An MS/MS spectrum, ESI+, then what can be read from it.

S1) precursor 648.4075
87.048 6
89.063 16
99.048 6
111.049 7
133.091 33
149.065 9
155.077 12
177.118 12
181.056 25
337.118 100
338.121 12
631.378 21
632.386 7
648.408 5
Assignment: Ion formula probably C32H54N7O7+. Another ion of the same compound would help confirm this. Estimated probability 0.64. It comes off at 3.4 min.
Peak formulas, by exact mass: m/z 631.378 C32H51N6O7+ (loss of NH3); m/z 648.408 C32H54N7O7+ precursor

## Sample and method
Sample origin: Homo sapiens
Acquired on: maXis
Preparation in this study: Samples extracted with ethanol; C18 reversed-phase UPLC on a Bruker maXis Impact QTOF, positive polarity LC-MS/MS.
Method: C18 RP-UPLC maXis Impact positive mode
Material: feces
Clinical group: healthy late preterm infant
MassIVE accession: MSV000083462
